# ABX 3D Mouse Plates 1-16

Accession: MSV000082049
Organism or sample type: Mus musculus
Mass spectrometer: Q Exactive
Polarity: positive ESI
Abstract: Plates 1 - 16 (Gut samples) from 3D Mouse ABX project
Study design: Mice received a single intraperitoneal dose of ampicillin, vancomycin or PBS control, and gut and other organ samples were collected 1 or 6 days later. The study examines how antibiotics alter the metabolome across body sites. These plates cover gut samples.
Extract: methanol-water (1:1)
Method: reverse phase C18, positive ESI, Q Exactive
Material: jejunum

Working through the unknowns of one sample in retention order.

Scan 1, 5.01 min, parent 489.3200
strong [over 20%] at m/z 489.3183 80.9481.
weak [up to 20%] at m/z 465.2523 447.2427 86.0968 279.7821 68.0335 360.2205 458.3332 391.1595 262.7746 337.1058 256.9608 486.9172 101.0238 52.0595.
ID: Best ion formula, uncertain: C27H46NaO6+. This ion alone may not settle the call.

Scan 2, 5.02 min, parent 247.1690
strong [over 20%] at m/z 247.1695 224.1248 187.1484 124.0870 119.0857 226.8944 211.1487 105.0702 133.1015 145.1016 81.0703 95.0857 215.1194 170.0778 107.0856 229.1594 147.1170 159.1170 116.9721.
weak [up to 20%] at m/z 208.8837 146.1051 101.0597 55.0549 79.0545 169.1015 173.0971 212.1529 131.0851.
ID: The ion is C16H23O2+. (p = 0.98).
Peaks:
- 247.1695 precursor
- 229.1594 C16H21O+ (loss of H2O)
- 211.1487 C16H19+ (loss of 2 H2O)
- 187.1484 C14H19+ (loss of C2H4O2)
- 173.0971 C12H13O+ (loss of C4H10O)
- 169.1015 C13H13+ (loss of C3H10O2)
- 159.1170 C12H15+ (loss of C4H8O2)
- 147.1170 C11H15+
- 145.1016 C11H13+
- 133.1015 C10H13+
- 131.0851 C10H11+
- 119.0857 C9H11+
- 107.0856 C8H11+
- 105.0702 C8H9+
- 101.0597 C5H9O2+
- 95.0857 C7H11+
- 81.0703 C6H9+
- 79.0545 C6H7+
- 55.0549 C4H7+

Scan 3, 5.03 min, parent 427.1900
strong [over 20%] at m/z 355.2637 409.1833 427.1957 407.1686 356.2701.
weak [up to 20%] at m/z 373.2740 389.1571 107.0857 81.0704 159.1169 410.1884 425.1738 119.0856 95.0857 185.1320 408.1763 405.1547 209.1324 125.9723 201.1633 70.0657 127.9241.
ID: By mass alone: 159.1169 C12H15+, 119.0856 C9H11+, 107.0857 C8H11+, 95.0857 C7H11+, 81.0704 C6H9+. Formula: undetermined. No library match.

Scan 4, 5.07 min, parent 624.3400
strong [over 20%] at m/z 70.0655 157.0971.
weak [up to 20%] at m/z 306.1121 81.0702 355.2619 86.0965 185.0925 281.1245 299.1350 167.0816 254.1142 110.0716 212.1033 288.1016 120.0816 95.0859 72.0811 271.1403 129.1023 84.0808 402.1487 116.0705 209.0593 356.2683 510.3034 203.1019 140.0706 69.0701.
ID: By mass alone: 167.0816 C8H11N2O2+, 157.0971 C7H13N2O2+, 110.0716 C5H8N3+, 86.0965 C5H12N+, 81.0702 C6H9+, 70.0655 C4H8N+. Often a marker: 70.0655 (proline immonium); isomers are possible. Formula: undetermined. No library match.

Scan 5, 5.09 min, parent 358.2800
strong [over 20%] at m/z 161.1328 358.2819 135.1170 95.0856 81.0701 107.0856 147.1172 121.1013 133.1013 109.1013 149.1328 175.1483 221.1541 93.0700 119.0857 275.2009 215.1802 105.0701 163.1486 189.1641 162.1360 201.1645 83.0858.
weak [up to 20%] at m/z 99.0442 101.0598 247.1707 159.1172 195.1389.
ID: By mass alone: 149.1328 C11H17+, 147.1172 C11H15+, 135.1170 C10H15+, 133.1013 C10H13+, 121.1013 C9H13+, 119.0857 C9H11+, 109.1013 C8H13+, 107.0856 C8H11+, 105.0701 C8H9+, 101.0598 C5H9O2+, 99.0442 C5H7O2+, 95.0856 C7H11+, 93.0700 C7H9+, 83.0858 C6H11+, 81.0701 C6H9+. Formula: undetermined. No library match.

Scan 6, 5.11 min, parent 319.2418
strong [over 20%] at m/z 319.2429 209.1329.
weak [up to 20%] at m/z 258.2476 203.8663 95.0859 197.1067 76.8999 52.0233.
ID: Best ion formula, uncertain: C24H31+. This scan alone may not settle the call. (p = 0.74).
Peaks:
- 319.2429 precursor
- 209.1329 C16H17+
- 95.0859 C7H11+

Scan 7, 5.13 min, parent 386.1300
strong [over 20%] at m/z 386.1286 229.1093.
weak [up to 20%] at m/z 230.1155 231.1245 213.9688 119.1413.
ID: Best ion formula, uncertain: C18H20N5O3S+. This scan alone may not settle the call. (p = 0.56).
Peaks:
- 386.1286 precursor
- 231.1245 C12H15N4O+
- 229.1093 C12H13N4O+

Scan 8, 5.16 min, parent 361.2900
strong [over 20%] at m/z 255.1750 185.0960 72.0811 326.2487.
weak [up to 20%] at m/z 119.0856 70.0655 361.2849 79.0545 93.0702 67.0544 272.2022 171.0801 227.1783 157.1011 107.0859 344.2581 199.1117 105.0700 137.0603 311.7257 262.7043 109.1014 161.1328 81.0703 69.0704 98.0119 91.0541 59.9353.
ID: By mass alone: 161.1328 C12H17+, 157.1011 C12H13+, 137.0603 C8H9O2+, 119.0856 C9H11+, 109.1014 C8H13+, 107.0859 C8H11+, 105.0700 C8H9+, 93.0702 C7H9+, 91.0541 C7H7+, 81.0703 C6H9+, 79.0545 C6H7+, 72.0811 C4H10N+, 70.0655 C4H8N+, 69.0704 C5H9+, 67.0544 C5H7+. Often a marker: 70.0655 (proline immonium); isomers are possible. Formula: undetermined. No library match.

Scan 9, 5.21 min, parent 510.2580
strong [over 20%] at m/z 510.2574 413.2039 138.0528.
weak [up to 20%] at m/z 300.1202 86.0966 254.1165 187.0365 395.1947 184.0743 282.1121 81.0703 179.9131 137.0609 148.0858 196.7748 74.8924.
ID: Ion C26H37N3NaO6+, likely [M+Na]+ of C26H37N3O6; structure open. (p = 0.75).
Peaks:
- 510.2574 precursor
- 413.2039 C21H30N2NaO5+ (loss of C5H7NO)
- 395.1947 C21H28N2NaO4+
- 282.1121 C17H16NO3+
- 254.1165 C14H17NNaO2+
- 187.0365 C9H8NaO3+
- 184.0743 C10H11NNaO+
- 138.0528 C5H9NNaO2+
- 137.0609 C8H9O2+
- 86.0966 C5H12N+
- 81.0703 C6H9+

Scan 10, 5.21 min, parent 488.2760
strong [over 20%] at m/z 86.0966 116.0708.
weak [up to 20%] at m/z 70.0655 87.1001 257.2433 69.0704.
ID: Best ion formula, uncertain: C26H38N3O6+. (p = 0.88).
Peaks:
- 116.0708 C5H10NO2+
- 86.0966 C5H12N+
- 70.0655 C4H8N+

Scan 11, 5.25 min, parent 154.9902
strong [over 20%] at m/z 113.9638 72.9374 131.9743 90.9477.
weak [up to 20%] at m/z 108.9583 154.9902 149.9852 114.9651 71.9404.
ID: Reads as inorganic or metal-containing ion. (p = 0.80)

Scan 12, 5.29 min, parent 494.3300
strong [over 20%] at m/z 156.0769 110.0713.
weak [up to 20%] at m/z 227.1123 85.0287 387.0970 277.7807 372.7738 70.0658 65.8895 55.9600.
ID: By mass alone: 156.0769 C6H10N3O2+, 110.0713 C5H8N3+, 85.0287 C4H5O2+. Often a marker: 110.0713 (histidine immonium); isomers are possible. Formula: undetermined. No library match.

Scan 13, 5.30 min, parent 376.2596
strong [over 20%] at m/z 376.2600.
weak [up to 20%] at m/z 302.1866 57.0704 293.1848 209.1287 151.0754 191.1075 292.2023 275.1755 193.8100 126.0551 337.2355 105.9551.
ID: [M+H]+ of C21H33N3O3, probably CC(C)(C)C(=O)Nc1cc(NC(=O)C(C)(C)C)cc(NC(=O)C(C)(C)C)c1. (p = 0.73).
Possible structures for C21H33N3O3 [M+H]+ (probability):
- CC(C)(C)C(=O)Nc1cc(NC(=O)C(C)(C)C)cc(NC(=O)C(C)(C)C)c1: 73%
- not listed: 27%
Peaks:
- 376.2600 precursor
- 302.1866 C17H24N3O2+ (loss of C4H10O)
- 292.2023 C16H26N3O2+ (loss of C5H8O)
- 275.1755 C16H23N2O2+
- 209.1287 C11H17N2O2+
- 191.1075 C12H15O2+
- 151.0754 C9H11O2+
- 126.0551 C6H8NO2+
- 57.0704 C4H9+

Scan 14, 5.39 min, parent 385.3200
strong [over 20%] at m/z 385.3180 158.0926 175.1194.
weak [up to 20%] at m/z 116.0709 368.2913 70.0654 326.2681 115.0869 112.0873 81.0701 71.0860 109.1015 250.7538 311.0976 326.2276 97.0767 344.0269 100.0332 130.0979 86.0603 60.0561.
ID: Tentatively C14:0 N-Acyl Arginine, CCCCCCCCCCCCCC(=O)NC(CCCN=C(N)N)C(=O)O or a related isomer (C20H40N4O3, [M+H]+). (p = 0.56).
Peaks:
- 385.3180 precursor
- 368.2913 C20H38N3O3+ (loss of NH3)
- 175.1194 C6H15N4O2+
- 158.0926 C6H12N3O2+
- 130.0979 C5H12N3O+
- 116.0709 C5H10NO2+
- 115.0869 C5H11N2O+
- 112.0873 C5H10N3+
- 109.1015 C8H13+
- 97.0767 C5H9N2+
- 86.0603 C4H8NO+
- 81.0701 C6H9+
- 71.0860 C5H11+
- 70.0654 C4H8N+

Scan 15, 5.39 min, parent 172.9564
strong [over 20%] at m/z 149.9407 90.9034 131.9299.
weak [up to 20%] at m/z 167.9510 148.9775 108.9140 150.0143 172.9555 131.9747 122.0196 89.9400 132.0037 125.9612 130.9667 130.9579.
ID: Reads as inorganic or metal-containing ion. (p = 0.80)

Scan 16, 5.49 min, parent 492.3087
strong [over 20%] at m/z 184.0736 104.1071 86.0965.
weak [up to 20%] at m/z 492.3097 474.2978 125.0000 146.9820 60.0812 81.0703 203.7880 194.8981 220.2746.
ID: A weak lead: LPC 16:2, C24H46NO7P, [M+H]+. (p = 0.67).
Peaks:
- 492.3097 precursor
- 474.2978 C24H45NO6P+ (loss of H2O)
- 184.0736 C5H15NO4P+
- 125.0000 C2H6O4P+
- 104.1071 C5H14NO+
- 86.0965 C5H12N+

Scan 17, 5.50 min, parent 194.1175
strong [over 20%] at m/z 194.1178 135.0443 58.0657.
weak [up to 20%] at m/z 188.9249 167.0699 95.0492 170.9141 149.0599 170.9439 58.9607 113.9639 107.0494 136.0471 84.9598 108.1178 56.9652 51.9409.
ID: Tentatively (4-carboxyphenyl)methyl-trimethylazanium, C[N+](C)(C)Cc1ccc(C(=O)O)cc1 or a related isomer (C11H16NO2, [M]+). (p = 0.51).
Possible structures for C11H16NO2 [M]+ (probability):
- (4-carboxyphenyl)methyl-trimethylazanium, C[N+](C)(C)Cc1ccc(C(=O)O)cc1: 38%
- (3-carboxyphenyl)methyl-trimethylazanium, C[N+](C)(C)Cc1cccc(C(=O)O)c1: 3%
- not listed: 59%
Peaks:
- 194.1178 precursor
- 149.0599 C9H9O2+ (loss of C2H7N)
- 135.0443 C8H7O2+ (loss of C3H9N)
- 95.0492 C6H7O+ (loss of C5H9NO)
- 58.0657 C3H8N+

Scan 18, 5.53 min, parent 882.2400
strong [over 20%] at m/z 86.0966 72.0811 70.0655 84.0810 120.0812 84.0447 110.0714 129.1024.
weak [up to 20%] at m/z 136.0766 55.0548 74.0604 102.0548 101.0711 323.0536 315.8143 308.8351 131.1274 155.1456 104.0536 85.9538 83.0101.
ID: By mass alone: 120.0812 C8H10N+, 110.0714 C5H8N3+, 102.0548 C4H8NO2+, 101.0711 C4H9N2O+, 86.0966 C5H12N+, 84.0810 C5H10N+, 84.0447 C4H6NO+, 74.0604 C3H8NO+, 72.0811 C4H10N+, 70.0655 C4H8N+, 55.0548 C4H7+. Often a marker: 120.0812 (phenylalanine immonium), 110.0714 (histidine immonium), 86.0966 (leucine or isoleucine immonium); isomers are possible. Formula: undetermined. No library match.

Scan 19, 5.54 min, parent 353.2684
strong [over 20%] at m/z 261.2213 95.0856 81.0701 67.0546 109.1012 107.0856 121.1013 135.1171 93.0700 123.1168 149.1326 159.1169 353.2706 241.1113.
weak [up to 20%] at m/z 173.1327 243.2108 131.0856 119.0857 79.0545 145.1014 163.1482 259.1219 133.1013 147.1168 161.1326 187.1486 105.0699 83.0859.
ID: A weak lead: MG 18:3, C21H36O4, [M+H]+. (p = 0.57).
Peaks:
- 353.2706 precursor
- 261.2213 C18H29O+ (loss of C3H8O3)
- 243.2108 C18H27+
- 187.1486 C14H19+
- 173.1327 C13H17+
- 163.1482 C12H19+
- 161.1326 C12H17+
- 159.1169 C12H15+
- 149.1326 C11H17+
- 147.1168 C11H15+
- 145.1014 C11H13+
- 135.1171 C10H15+
- 133.1013 C10H13+
- 131.0856 C10H11+
- 123.1168 C9H15+
- 121.1013 C9H13+
- 119.0857 C9H11+
- 109.1012 C8H13+
- 107.0856 C8H11+
- 105.0699 C8H9+
- 95.0856 C7H11+
- 93.0700 C7H9+
- 83.0859 C6H11+
- 81.0701 C6H9+
- 79.0545 C6H7+
- 67.0546 C5H7+
